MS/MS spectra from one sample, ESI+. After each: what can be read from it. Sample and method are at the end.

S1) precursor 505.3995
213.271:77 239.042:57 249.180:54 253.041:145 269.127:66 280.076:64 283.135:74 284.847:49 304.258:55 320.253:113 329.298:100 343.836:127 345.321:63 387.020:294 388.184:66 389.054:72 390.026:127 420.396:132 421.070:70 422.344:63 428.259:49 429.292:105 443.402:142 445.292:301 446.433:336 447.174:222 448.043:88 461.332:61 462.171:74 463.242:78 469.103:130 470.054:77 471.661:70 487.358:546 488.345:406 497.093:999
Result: Best ion formula, uncertain: C30H53N2O4+. This scan alone may not settle the call. Much of the strong signal is not assigned to this ion. It comes off at 31.8 min.

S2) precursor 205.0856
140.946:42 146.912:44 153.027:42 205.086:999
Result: Best ion formula, uncertain: C12H13O3+. This scan alone may not settle the call. It comes off at 32.4 min.

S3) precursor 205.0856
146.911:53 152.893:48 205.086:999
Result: Best ion formula, uncertain: C12H13O3+. This scan alone may not settle the call. It comes off at 32.1 min.

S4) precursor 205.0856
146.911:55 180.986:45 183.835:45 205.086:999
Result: Best ion formula, uncertain: C12H13O3+. It comes off at 31.7 min.

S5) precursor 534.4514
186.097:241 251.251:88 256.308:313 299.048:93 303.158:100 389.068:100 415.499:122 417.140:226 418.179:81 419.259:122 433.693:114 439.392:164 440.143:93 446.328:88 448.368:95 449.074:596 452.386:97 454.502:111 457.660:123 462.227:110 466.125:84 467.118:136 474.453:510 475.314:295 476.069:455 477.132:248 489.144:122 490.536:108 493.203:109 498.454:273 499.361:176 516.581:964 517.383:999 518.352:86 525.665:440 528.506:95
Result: Best ion formula, uncertain: C33H60NO4+. This scan alone may not settle the call. It comes off at 32.6 min.

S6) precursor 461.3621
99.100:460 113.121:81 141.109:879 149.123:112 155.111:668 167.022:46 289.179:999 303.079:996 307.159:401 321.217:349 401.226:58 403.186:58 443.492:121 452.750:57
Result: Best ion formula, uncertain: C29H49O4+. Much of the strong signal is not assigned to this ion. It comes off at 31.8 min.

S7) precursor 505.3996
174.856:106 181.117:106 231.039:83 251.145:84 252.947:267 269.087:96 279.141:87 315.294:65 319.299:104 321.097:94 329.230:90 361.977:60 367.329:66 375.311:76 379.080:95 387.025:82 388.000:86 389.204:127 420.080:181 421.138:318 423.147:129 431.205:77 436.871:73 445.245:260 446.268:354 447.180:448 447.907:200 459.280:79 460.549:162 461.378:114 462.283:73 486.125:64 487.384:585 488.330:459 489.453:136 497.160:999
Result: Best ion formula, uncertain: C30H53N2O4+. This scan alone may not settle the call. Much of the strong signal is not assigned to this ion. It comes off at 31.9 min.

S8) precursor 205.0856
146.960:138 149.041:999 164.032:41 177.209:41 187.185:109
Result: Best ion formula, uncertain: C12H13O3+. This scan alone may not settle the call. Much of the strong signal is not assigned to this ion. It comes off at 32.6 min.

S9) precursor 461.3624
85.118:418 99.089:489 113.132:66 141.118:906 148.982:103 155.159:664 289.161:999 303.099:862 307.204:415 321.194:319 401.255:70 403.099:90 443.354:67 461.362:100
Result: Best ion formula, uncertain: C29H49O4+. Another ion of the same compound would help confirm this. Much of the strong signal is not assigned to this ion. It comes off at 32.3 min.

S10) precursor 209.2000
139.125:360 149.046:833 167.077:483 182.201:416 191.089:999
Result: Likely siloxane background ion. This scan alone may not settle the call. Confidence 0.93. It comes off at 32.2 min.

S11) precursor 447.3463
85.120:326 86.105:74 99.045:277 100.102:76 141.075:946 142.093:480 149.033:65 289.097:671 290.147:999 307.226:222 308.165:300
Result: Best ion formula, uncertain: C28H47O4+. This scan alone may not settle the call. Much of the strong signal is not assigned to this ion. It comes off at 32.0 min.

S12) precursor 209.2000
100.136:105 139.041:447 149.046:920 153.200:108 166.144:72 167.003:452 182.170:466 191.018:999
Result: Best ion formula, uncertain: C13H25N2+. This scan alone may not settle the call. Much of the strong signal is not assigned to this ion. It comes off at 32.0 min.

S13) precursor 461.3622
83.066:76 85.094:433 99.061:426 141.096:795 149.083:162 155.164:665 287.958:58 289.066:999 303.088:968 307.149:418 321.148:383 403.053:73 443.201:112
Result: Best ion formula, uncertain: C29H49O4+. This scan alone may not settle the call. Much of the strong signal is not assigned to this ion. It comes off at 32.5 min.

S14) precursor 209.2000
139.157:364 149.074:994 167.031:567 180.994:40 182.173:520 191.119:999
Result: Best ion formula, uncertain: C13H25N2+. This scan alone may not settle the call. Much of the strong signal is not assigned to this ion. It comes off at 32.4 min.

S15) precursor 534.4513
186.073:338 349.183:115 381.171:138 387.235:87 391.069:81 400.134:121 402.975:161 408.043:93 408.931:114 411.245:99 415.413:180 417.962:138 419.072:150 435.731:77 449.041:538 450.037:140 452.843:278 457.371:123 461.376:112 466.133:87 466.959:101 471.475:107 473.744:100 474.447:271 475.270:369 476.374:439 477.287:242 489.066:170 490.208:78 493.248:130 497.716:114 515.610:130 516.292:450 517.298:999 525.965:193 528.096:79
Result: Best ion formula, uncertain: C33H60NO4+. This scan alone may not settle the call. It comes off at 32.0 min.

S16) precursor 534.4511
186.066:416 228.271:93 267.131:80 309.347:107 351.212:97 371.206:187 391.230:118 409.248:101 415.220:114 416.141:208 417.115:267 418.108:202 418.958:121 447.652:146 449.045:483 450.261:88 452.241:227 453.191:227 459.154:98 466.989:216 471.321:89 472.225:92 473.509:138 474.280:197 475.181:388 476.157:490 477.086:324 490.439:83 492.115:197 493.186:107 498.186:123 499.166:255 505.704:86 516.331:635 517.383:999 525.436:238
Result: Best ion formula, uncertain: C33H60NO4+. This scan alone may not settle the call. It comes off at 32.4 min.

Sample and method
Source: Homo sapiens
MS platform: LTQ Velos ETD
Sample metadata: clinical group: reference population, no known metabolic disease; material: cerebrospinal fluid; method: LC-MS/MS lipidomics, positive mode
Project: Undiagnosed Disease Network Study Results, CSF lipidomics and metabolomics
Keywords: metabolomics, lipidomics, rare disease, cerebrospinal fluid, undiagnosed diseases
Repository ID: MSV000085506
